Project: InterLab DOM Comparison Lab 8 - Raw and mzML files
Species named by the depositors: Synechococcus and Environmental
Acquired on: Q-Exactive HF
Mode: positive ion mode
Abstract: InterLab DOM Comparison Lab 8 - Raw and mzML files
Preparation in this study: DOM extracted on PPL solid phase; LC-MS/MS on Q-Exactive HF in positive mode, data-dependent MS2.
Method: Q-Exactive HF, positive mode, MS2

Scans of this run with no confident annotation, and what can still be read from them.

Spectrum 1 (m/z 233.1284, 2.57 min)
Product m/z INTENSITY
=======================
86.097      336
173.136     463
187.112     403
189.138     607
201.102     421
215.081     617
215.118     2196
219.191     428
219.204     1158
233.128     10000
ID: Ion formula C13H17N2O2+; adduct and structure open. This scan alone may not settle the call.

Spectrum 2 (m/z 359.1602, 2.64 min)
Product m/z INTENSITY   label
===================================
86.097      446         C5H12N+
119.049     502         C8H7O+
120.081     510         C8H10N+
136.076     10000       C8H10NO+
137.060     496         C8H9O2+
179.070     1510        C10H11O3+
196.097     4758        C10H14NO3+
299.139     437         C17H19N2O3+
341.149     372
359.160     6274        C19H23N2O5+ (precursor)
ID: Tentatively COC(=O)C(Cc1ccc(O)cc1)NC(=O)C(N)Cc1ccc(O)cc1 or a related isomer (C19H22N2O5, [M+H]+). (p = 0.55).
Ranked candidates for C19H22N2O5 [M+H]+: 55% COC(=O)C(Cc1ccc(O)cc1)NC(=O)C(N)Cc1ccc(O)cc1 | 45% other

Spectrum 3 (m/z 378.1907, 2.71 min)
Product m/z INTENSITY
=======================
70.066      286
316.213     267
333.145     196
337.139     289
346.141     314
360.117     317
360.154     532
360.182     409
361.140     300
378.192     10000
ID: By mass alone: 70.066 C4H8N+. Commonly read as 70.066 (proline immonium), though other structures fit.

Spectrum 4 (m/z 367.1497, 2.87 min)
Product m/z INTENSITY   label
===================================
87.045      1238        C4H7O2+
89.060      1064        C4H9O2+
111.044     876         C6H7O2+
216.836     2206
335.124     2502        C16H19N2O6+
335.159     1062
349.105     1177
349.140     3238        C17H21N2O6+
349.177     960
367.150     10000       C17H23N2O7+ (precursor)
ID: Likely formula C17H22N2O7 ([M+H]+, ion C17H23N2O7+). (p = 0.83)

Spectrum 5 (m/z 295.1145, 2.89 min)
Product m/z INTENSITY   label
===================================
120.081     2754        C8H10N+
134.081     1768        C5H12NO3+
136.062     3987        C5H6N5+
150.077     10000       C6H8N5+
162.041     2678        C6H4N5O+
166.086     2445
263.138     1044
277.118     1881
278.102     849
295.114     1221        C11H15N6O4+ (precursor)
ID: Likely formula C11H14N6O4 ([M+H]+, ion C11H15N6O4+). (p = 0.82).
Ranked candidates for C11H14N6O4 [M+H]+: 23% NC(=O)Nc1ncnc2c1ncn2C1CC(O)C(CO)O1 | 77% other

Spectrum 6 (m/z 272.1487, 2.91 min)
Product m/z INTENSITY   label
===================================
69.070      1282        C5H9+
156.065     1700        C7H10NO3+
183.102     1666        C10H15O3+
212.092     831         C10H14NO4+
212.128     5396        C11H18NO3+
231.018     1500
240.087     759
254.102     1020
254.138     1044
272.149     10000       C13H22NO5+ (precursor)
ID: Likely formula C13H21NO5 ([M+H]+, ion C13H22NO5+). (p = 0.83)

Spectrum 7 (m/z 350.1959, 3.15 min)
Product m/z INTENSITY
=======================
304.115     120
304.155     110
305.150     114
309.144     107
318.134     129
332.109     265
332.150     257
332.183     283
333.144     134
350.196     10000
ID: Precursor loses C2H6O to 304.155.

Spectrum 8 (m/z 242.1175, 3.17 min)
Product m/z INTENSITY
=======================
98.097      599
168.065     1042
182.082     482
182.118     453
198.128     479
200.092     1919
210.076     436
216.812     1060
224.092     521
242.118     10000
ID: Precursor loses CO2 to 198.128. By mass alone: 98.097 C6H12N+.

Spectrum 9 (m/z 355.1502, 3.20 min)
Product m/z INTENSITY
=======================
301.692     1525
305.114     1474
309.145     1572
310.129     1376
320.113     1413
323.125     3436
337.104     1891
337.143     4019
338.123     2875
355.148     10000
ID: Precursor loses NH3 to 338.123, CH4O to 323.125, H2O + NH3 to 320.113, CH2O2 to 309.145.

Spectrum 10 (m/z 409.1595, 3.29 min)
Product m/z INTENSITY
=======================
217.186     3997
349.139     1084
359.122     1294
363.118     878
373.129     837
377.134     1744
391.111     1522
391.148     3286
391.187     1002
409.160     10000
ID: Precursor loses CH4O to 377.134, C2H6O to 363.118, C2H4O2 to 349.139.

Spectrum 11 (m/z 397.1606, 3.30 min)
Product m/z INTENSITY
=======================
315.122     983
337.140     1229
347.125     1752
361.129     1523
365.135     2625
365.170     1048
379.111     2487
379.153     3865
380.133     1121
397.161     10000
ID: Precursor loses CH4O to 365.135, C2H4O2 to 337.140.

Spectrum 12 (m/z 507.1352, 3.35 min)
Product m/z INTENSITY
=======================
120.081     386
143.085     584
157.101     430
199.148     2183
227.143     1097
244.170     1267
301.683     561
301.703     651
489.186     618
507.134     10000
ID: By mass alone: 157.101 C12H13+, 143.085 C11H11+, 120.081 C8H10N+. Commonly read as 120.081 (phenylalanine immonium), though other structures fit.

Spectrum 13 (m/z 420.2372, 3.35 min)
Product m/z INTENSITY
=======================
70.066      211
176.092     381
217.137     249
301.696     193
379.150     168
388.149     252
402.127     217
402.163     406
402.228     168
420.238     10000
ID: Precursor loses H2O to 402.228.

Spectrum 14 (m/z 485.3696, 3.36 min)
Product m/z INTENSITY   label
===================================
70.066      1765        C4H8N+
86.097      1231        C5H12N+
114.092     1147        C6H12NO+
183.149     775         C10H19N2O+
211.144     927         C11H19N2O2+
220.036     3181
242.175     859         C13H24NO3+
255.134     603         C12H19N2O4+
355.259     741         C19H35N2O4+
485.369     10000       C25H49N4O5+ (precursor)
ID: Likely formula C25H48N4O5 ([M+H]+, ion C25H49N4O5+). Class: Carboxylic acids and derivatives. This scan alone may not settle the call. (p = 0.89).
Ranked candidates for C25H48N4O5 [M+H]+: 17% COC(=O)CCCCCNC(=O)CCCCCNC(=O)CCCCCNC(=O)CCCCCN (in silico) | 83% other

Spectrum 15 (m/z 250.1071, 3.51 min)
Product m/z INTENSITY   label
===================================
190.086     853         C11H12NO2+
190.122     750
204.102     1071        C12H14NO2+
218.082     999         C12H12NO3+
218.117     1819
219.206     1726
222.112     1113        C12H16NO3+
232.097     5737        C13H14NO3+
232.133     1462
250.107     10000       C13H16NO4+ (precursor)
ID: Best ion formula, uncertain: C13H16NO4+. May be an in-source fragment. (p = 0.58)

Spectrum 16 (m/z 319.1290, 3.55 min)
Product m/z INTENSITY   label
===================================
164.071     1277        C9H10NO2+
196.097     828         C10H14NO3+
220.934     651
231.995     1796
250.005     1664
255.011     798
287.104     1120        C15H15N2O4+
287.140     1048
301.120     930
319.130     10000       C16H19N2O5+ (precursor)
ID: Best ion formula, uncertain: C16H19N2O5+. This ion alone may not settle the call. (p = 0.83)

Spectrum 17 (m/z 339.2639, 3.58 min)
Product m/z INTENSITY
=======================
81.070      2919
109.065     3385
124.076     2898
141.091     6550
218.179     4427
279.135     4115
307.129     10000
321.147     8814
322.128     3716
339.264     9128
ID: By mass alone: 141.091 C8H13O2+, 124.076 C7H10NO+, 109.065 C7H9O+, 81.070 C6H9+.

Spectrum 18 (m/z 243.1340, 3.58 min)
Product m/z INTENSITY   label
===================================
72.081      4231        C4H10N+
84.045      2932        C4H6NO+
95.086      501         C7H11+
123.081     1307        C8H11O+
132.102     3643        C6H14NO2+
151.076     767         C9H11O2+
155.118     484         C8H15N2O+
183.113     10000       C9H15N2O2+
211.108     897         C10H15N2O3+
243.133     1925        C11H19N2O4+ (precursor)
ID: Likely formula C11H18N2O4 ([M+H]+, ion C11H19N2O4+). Class: Carboxylic acids and derivatives. (p = 0.71)

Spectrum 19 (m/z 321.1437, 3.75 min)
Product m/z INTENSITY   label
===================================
187.112     629         C13H15O+
217.945     1604
257.116     662
261.125     790         C14H17N2O3+
275.125     638
276.123     969         C15H18NO4+
289.082     634
289.118     1925        C15H17N2O4+
303.134     1217        C16H19N2O4+
321.146     10000       C16H21N2O5+ (precursor)
ID: Best ion formula, uncertain: C16H21N2O5+. This scan alone may not settle the call. (p = 0.81)

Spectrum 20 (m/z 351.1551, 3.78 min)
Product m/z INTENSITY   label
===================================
245.117     653         C15H17O3+
259.110     612
287.126     941
291.136     908
301.119     624         C16H17N2O4+
315.120     701
319.129     3967        C16H19N2O5+
333.145     1866        C17H21N2O5+
334.128     742
351.155     10000       C17H23N2O6+ (precursor)
ID: Best ion formula, uncertain: C17H23N2O6+. (p = 0.75)

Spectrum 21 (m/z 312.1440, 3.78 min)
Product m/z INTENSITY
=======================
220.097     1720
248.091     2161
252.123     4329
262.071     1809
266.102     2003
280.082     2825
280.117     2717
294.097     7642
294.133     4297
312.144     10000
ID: Best ion formula, uncertain: C15H22NO6+. This ion alone may not settle the call.

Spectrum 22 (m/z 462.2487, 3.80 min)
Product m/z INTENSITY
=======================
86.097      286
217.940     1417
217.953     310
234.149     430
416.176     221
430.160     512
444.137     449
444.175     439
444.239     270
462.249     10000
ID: Precursor loses H2O to 444.239. By mass alone: 86.097 C5H12N+. Commonly read as 86.097 (leucine or isoleucine immonium), though other structures fit.

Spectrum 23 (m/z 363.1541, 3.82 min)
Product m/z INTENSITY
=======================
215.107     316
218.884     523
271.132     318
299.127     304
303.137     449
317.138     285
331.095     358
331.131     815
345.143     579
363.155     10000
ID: Precursor loses H2O to 345.143.

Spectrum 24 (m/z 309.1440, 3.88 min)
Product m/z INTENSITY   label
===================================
133.101     844         C10H13+
140.107     1115        C8H14NO+
192.102     4829        C11H14NO2+
203.106     829         C13H15O2+
245.117     960
250.107     1265        C13H16NO4+
277.119     2666        C14H17N2O4+
291.137     1393
292.117     834
309.146     10000       C15H21N2O5+ (precursor)
ID: Ion formula C15H21N2O5+; adduct and structure open. This scan alone may not settle the call. (p = 0.94)

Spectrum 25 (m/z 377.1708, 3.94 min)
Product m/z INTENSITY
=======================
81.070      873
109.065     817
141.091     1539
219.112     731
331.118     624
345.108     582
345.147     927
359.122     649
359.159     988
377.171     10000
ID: By mass alone: 141.091 C8H13O2+, 109.065 C7H9O+, 81.070 C6H9+.

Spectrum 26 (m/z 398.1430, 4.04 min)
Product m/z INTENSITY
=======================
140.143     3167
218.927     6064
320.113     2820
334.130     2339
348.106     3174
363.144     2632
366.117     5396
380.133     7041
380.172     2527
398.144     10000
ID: Best ion formula, uncertain: C18H24NO9+.

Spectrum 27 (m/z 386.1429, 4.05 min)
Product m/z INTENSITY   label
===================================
114.092     10000       C6H12NO+
220.938     1021
227.175     5171        C12H23N2O2+
336.106     1035
351.108     1152        C17H24BrN2O+
351.144     1505
354.118     921         C16H25BrN3O+
354.239     1471
368.134     1985        C17H27BrN3O+
369.118     1316        C17H26BrN2O2+
ID: Best ion formula, uncertain: C17H29BrN3O2+. (p = 0.53)

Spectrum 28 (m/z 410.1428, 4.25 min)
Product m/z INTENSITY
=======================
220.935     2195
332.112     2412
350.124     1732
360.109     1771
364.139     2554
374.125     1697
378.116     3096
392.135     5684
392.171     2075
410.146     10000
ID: Precursor loses CH4O to 378.116, CH2O2 to 364.139.

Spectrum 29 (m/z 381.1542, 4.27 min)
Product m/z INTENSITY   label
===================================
217.875     8004
229.086     5996        C14H13O3+
271.096     5250        C16H15O4+
285.112     5732
303.123     5652        C17H19O5+
317.137     8058
345.131     7254
349.142     10000
363.104     7594
363.145     9214        C19H23O7+
ID: Ion formula C19H25O8+; adduct and structure open. (p = 0.91)

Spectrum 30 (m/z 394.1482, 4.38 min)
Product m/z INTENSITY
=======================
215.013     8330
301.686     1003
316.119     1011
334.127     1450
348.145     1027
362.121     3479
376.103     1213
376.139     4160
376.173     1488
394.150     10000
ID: Likely metal adduct ion. (p = 0.59)
